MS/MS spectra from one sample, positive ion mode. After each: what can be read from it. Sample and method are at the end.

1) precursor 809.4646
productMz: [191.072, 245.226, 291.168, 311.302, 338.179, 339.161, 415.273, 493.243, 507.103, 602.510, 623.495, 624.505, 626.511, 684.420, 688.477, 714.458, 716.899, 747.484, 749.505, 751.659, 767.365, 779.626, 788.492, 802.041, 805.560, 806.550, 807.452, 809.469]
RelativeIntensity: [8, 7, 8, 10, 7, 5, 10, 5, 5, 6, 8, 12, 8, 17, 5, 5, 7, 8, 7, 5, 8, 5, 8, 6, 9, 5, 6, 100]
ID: Best ion formula, uncertain: C41H70NaO14+. This scan alone may not settle the call. Retention time: 11.7 min.

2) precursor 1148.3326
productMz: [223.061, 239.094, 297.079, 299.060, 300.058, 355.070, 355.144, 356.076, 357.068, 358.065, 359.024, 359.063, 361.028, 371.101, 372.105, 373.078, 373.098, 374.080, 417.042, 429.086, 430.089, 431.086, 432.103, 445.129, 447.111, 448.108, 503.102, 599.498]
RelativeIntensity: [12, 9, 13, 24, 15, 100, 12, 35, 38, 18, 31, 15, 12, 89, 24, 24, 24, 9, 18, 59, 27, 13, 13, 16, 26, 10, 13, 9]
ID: Likely siloxane background ion. Confidence 0.95. Retention time: 11.8 min.

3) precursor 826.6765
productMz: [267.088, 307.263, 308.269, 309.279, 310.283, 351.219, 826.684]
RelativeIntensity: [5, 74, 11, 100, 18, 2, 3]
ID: Best ion formula, uncertain: C48H92NO9+. This ion alone may not settle the call. Confidence 0.59. Retention time: 11.8 min.
Peak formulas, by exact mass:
826.684 precursor
309.279 C20H37O2+
307.263 C20H35O2+

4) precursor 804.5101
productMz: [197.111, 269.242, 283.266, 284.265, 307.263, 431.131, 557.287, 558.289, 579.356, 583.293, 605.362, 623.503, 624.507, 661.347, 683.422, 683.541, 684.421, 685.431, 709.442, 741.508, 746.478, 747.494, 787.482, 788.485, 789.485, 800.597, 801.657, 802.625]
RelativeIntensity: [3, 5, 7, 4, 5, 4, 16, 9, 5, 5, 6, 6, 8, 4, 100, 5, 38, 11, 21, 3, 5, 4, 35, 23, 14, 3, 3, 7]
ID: Best ion formula, uncertain: C41H74NO14+. This ion alone may not settle the call. Confidence 0.64. Retention time: 11.8 min.
Peak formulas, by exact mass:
789.485 C40H71NO14+•
787.482 C41H71O14+ (loss of NH3)
709.442 C38H63NO11+•
685.431 C40H61O9+
684.421 C40H60O9+•
683.422 C33H63O14+
583.293 C26H47O14+
558.289 C27H44NO11+
307.263 C20H35O2+

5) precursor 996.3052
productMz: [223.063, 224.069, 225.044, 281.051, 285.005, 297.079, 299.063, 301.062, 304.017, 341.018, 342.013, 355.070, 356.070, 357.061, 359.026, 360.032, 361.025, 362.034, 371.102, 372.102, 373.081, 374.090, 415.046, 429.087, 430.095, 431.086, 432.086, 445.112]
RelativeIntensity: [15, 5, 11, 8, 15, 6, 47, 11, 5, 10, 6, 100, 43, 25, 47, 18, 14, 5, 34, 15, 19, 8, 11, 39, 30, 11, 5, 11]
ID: Likely siloxane background ion. Confidence 0.95. Retention time: 11.9 min.

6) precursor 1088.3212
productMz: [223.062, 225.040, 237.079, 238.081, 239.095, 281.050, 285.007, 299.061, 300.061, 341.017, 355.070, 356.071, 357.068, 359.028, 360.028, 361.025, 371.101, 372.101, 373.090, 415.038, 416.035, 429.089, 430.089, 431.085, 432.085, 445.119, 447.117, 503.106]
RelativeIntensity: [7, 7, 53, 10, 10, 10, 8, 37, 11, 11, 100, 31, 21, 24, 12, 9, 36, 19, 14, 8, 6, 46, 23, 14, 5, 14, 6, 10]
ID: Likely siloxane background ion. Confidence 0.95. Retention time: 11.9 min.

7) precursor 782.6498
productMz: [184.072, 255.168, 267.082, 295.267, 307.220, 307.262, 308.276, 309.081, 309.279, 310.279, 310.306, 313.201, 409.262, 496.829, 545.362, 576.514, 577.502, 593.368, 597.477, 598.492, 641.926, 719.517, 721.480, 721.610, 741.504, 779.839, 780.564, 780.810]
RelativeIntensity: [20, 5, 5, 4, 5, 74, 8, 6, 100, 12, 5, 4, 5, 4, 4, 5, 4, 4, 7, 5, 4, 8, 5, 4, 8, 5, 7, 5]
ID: Best ion formula, uncertain: C46H88NO8+. Confidence 0.57. Retention time: 11.9 min.
Peak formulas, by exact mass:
577.502 C33H69O7+
309.279 C20H37O2+
307.262 C20H35O2+

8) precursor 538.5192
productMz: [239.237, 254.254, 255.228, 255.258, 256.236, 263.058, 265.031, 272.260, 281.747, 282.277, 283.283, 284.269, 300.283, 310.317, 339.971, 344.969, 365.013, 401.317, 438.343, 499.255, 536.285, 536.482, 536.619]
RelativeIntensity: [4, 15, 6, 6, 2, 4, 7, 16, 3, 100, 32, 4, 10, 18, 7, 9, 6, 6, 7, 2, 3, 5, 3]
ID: Ion formula C34H68NO3+; adduct and structure open. Retention time: 12.0 min.

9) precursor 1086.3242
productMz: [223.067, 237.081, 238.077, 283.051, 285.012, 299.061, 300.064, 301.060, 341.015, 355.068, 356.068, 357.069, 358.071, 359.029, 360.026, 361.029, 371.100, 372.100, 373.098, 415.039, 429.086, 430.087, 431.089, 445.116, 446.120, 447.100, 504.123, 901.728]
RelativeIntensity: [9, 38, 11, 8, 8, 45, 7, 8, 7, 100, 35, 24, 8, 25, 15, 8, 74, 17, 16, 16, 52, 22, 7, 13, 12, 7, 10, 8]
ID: Likely siloxane background ion. Confidence 0.95. Retention time: 12.0 min.

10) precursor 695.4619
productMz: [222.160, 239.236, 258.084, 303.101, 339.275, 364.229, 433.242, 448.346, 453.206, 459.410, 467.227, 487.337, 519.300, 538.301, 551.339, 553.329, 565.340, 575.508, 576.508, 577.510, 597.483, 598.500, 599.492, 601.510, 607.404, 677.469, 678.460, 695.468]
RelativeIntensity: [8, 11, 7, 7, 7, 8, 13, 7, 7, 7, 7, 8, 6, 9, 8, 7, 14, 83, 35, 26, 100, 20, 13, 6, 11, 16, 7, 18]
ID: Likely the lipid PA 34:2 (C37H69O8P, [M+Na]+). Retention time: 12.1 min.

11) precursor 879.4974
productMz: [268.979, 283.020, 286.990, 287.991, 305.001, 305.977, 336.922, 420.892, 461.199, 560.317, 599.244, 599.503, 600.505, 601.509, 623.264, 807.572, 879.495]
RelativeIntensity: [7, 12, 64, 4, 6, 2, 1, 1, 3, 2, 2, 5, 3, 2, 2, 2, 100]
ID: Likely the lipid PI 36:5 (C45H77O13P, [M+Na]+). This scan alone may not settle the call. Confidence 0.70. Retention time: 12.1 min.

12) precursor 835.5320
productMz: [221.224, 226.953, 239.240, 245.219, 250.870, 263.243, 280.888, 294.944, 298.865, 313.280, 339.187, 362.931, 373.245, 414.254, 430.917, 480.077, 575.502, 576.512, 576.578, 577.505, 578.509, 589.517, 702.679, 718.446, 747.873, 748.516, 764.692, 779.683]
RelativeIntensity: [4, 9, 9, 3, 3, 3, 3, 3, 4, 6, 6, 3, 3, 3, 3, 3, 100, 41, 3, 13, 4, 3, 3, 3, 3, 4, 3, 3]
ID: C43H80O13P+; most likely C43H79O13P as [M+H]+. No structure assigned. Likely class: Glycerophospholipids. Confidence 0.88. Retention time: 12.2 min.
Peak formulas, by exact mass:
576.512 C37H68O4+•
575.502 C37H67O4+

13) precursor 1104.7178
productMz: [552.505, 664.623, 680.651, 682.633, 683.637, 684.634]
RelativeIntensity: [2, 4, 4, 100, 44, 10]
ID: [M+H]+ of C54H106NO19P; a weak lead is MIPC-D (C24), CCCCCCCCCCCCCCCCCCCCCC(O)C(O)C(=O)NC(COP(=O)(O)OC1C(O)C(O)C(O)C(O)C1OC1OC(CO)C(O)C(O)C1O)C(O)C(O)CCCCCCCCCCCCCC or something close to it. Confidence 0.52. Retention time: 12.2 min.
Peak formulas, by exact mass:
682.633 C42H84NO5+
664.623 C42H82NO4+
Possible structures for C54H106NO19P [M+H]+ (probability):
MIPC-D (C24), CCCCCCCCCCCCCCCCCCCCCC(O)C(O)C(=O)NC(COP(=O)(O)OC1C(O)C(O)C(O)C(O)C1OC1OC(CO)C(O)C(O)C1O)C(O)C(O)CCCCCCCCCCCCCC 10%
not listed 90%

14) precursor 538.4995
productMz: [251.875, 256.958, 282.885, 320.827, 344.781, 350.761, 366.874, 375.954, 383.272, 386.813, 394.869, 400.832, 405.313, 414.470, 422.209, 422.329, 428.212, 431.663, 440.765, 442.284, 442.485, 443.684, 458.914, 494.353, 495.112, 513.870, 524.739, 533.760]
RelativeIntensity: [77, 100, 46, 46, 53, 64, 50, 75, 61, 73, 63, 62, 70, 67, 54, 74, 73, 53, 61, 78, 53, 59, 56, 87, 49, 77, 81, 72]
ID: Likely inorganic or metal-containing ion. Confidence 0.65. Retention time: 12.3 min.

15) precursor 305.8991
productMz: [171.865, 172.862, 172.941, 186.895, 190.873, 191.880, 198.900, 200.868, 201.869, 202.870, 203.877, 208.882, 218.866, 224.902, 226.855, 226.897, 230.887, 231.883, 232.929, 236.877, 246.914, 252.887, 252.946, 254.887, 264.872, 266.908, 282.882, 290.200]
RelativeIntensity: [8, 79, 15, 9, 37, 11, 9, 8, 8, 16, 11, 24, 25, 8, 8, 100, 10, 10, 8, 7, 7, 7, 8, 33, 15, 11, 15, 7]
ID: Likely inorganic or metal-containing ion. Confidence 0.80. Retention time: 12.3 min.

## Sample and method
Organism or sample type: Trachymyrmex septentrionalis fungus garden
Acquired on: maXis
Extract: dichloromethane/methanol
Method: C18 reversed phase, ESI, maXis Q-TOF
Material: fungus garden
Dataset: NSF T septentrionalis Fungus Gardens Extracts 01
